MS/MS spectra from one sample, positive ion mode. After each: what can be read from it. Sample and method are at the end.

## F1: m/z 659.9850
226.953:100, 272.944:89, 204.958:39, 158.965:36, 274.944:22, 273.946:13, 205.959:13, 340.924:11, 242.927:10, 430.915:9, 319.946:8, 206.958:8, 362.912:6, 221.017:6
Reads as inorganic or metal-containing ion. RT 0.2 min.

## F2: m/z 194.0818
149.024:100 "C8H5O3+ loss of C2H7N", 121.024:31, 194.084:16, 135.045:12 "C8H7O2+ loss of C2H5NO", 150.029:11, 148.040:10 "C8H6NO2+ loss of C2H6O", 107.047:9, 121.056:8, 166.056:7, 102.024:5, 167.027:5, 117.067:4, 105.038:4, 136.048:4
Ion C10H12NO3+, likely [M+H]+ of C10H11NO3; structure open. This scan alone may not settle the call. RT 2.7 min.
Possible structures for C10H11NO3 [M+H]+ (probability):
- Betamipron, O=C(O)CCNC(=O)c1ccccc1 10%
- N-Benzoyl-DL-alanine, CC(NC(=O)c1ccccc1)C(=O)O 6%
- not listed 84%

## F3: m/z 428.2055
184.075:100, 104.108:13 "C5H14NO+", 428.205:11 "C17H35NO9P+ (precursor)", 245.138:7 "C12H21O5+", 125.002:7, 185.076:6, 189.115:4, 410.191:3, 125.092:3, 426.220:2, 258.112:2, 97.096:2
A weak lead: LPC 9:1;O2, C17H34NO9P, [M+H]+. RT 2.9 min.

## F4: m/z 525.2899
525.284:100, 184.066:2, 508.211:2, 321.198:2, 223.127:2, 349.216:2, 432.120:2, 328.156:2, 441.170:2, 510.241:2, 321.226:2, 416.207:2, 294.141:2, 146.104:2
Tentative composition C22H46NaO12+. Another ion of the same compound would help confirm this. RT 3.1 min.

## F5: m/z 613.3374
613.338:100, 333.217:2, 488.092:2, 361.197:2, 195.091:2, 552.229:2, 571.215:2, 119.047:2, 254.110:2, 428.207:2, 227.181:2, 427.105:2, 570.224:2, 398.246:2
Ion formula C26H54NaO14+; adduct and structure open. Another ion of the same compound would help confirm this. RT 3.3 min.

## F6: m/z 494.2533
126.022:100 "C2H8NO3S+", 335.234:65, 317.225:60 "C24H29+", 208.064:58 "C7H14NO4S+", 197.133:49 "C15H17+", 157.103:46 "C12H13+", 209.131:45 "C16H17+", 235.148:41 "C18H19+", 227.144:41 "C16H19O+", 460.244:35, 211.149:32 "C16H19+", 183.117:31 "C14H15+", 223.149:31 "C17H19+", 225.168:28 "C14H25S+"
Ion formula C26H40NO6S+; adduct and structure open. Class: Steroids and steroid derivatives. This scan alone may not settle the call. RT 3.4 min.

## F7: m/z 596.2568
462.265:100, 337.252:64 "C24H33O+", 319.244:33, 126.024:33 "C2H8NO3S+", 227.145:29 "C16H19O+", 208.064:27 "C7H14NO4S+", 463.269:26, 338.253:18, 209.135:17 "C13H21S+", 227.180:16 "C17H23+", 241.195:13 "C18H25+", 213.166:13 "C16H21+", 229.159:11 "C16H21O+", 159.117:10 "C12H15+"
[M+H]+ of C26H45NO10S2; a weak lead is 3-Sulfocholyltaurine, CC(CCC(=O)NCCS(=O)(=O)O)C1CCC2C3C(O)CC4CC(OS(=O)(=O)O)CCC4(C)C3CC(O)C12C or something close to it. Class: Steroids and steroid derivatives. RT 3.6 min.
Possible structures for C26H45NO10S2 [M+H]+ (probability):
- 3-Sulfocholyltaurine, CC(CCC(=O)NCCS(=O)(=O)O)C1CCC2C3C(O)CC4CC(OS(=O)(=O)O)CCC4(C)C3CC(O)C12C 40%
- CC(CCC(=O)NCCS(=O)(=O)O)C1CCC2C3C(OS(=O)(=O)O)CC4CC(O)CCC4(C)C3CC(O)C12C 13%
- CC(CCC(=O)NCCS(=O)(=O)O)C1CCC2C3C(OS(=O)(=O)O)C(O)C4CC(O)CCC4(C)C3CCC12C 6%
- not listed 41%

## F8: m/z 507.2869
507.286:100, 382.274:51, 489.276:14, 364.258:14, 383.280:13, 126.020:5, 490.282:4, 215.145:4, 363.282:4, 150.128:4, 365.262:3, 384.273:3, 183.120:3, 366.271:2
Mass differences fit H2O to 489.276. Candidate ion formulas, none certain: C27H43N2O5S+ (score 0.34, explains 95%). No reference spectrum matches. RT 3.6 min.

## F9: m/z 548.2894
476.245:100, 126.023:74 "C2H8NO3S+", 224.059:56 "C7H14NO5S+", 494.253:42, 477.251:38, 197.132:29 "C15H17+", 333.220:29 "C24H29O+", 305.220:28, 323.240:27, 251.179:27 "C19H23+", 351.233:26, 159.117:24 "C12H15+", 458.237:23, 171.119:22 "C13H15+"
Tentative composition C26H46NO9S+. RT 3.6 min.

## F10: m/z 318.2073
300.196:100 "C19H26NO2+ loss of H2O", 254.187:37, 301.197:23, 316.229:19, 255.186:12, 199.136:11, 212.146:9 "C15H18N+", 198.131:7, 160.115:7, 147.078:6, 299.172:6, 119.088:6, 257.204:6, 201.097:6
Tentative composition C19H28NO3+. RT 3.7 min.

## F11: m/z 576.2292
335.233:100, 126.023:83 "C2H8NO3S+", 208.065:83 "C7H14NO4S+", 227.146:71 "C13H23OS+", 460.253:50, 317.226:48 "C24H29+", 157.103:47 "C12H13+", 211.151:45, 225.163:40 "C17H21+", 209.137:39, 197.131:38 "C15H17+", 253.160:34, 199.149:30 "C15H19+", 235.150:30 "C18H19+"
Tentative composition C26H42NO9S2+. Class: Steroids and steroid derivatives. This scan alone may not settle the call. RT 3.7 min.

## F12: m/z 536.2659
148.007:100 "C4H6NO3S+", 409.223:23, 518.245:19, 393.238:16, 126.029:16, 211.148:13, 208.066:13 "C7H14NO4S+", 500.238:12, 500.172:12, 534.224:11, 336.234:11, 516.240:10, 184.078:10, 410.238:9
Ion C26H43NNaO7S+, likely [M+Na]+ of C26H43NO7S; structure open. Class: Steroids and steroid derivatives. This scan alone may not settle the call. RT 3.7 min.

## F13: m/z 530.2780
126.023:100 "C2H8NO3S+", 476.245:81, 197.134:69 "C15H17+", 333.222:60 "C24H29O+", 305.225:59 "C23H29+", 478.258:55, 494.255:55 "C26H40NO6S+ loss of 2 H2O", 351.231:54 "C24H31O2+", 251.182:43, 323.236:42 "C23H31O+", 225.128:37 "C16H17O+", 224.063:34, 199.150:31, 223.148:30 "C17H19+"
Ion C26H44NO8S+, likely [M+H]+ of C26H43NO8S; structure open. RT 3.7 min.
Possible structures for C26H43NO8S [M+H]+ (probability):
- CC(C=CC(=O)NCCS(=O)(=O)O)C1CCC2C3C(O)C(O)C4CC(O)CCC4(C)C3CC(O)C12C 27%
- CC(C=CC(=O)NCCS(=O)(=O)O)C1CCC2C3C(O)C(O)C4CC(O)C(O)CC4(C)C3CCC12C (in silico) 3%
- not listed 70%

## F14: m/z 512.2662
208.067:100, 333.221:97 "C24H29O+", 126.023:81 "C2H8NO3S+", 185.135:66 "C11H21S+", 478.260:65, 335.237:64 "C24H31O+", 209.133:62 "C16H17+", 157.101:54 "C12H13+", 351.232:53 "C24H31O2+", 195.119:48 "C12H19S+", 509.260:45, 227.145:44, 211.152:44 "C13H23S+", 223.148:41 "C17H19+"
Ion formula C26H42NO7S+; adduct and structure open. Class: Steroids and steroid derivatives. RT 3.7 min.

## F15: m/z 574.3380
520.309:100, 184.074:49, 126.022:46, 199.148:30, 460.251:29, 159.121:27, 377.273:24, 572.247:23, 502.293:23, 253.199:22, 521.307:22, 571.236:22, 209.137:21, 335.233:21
Mass differences fit 3 H2O to 520.309. Candidate ion formulas, none certain: C29H52NO8S+ (score 0.25, explains 87%). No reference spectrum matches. RT 3.8 min.

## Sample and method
Source given for the study: animalia
Acquired on: maXis
Preparation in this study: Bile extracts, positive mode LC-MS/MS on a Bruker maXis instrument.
Method: positive mode LC-MS/MS, maXis
Material: bile
Title: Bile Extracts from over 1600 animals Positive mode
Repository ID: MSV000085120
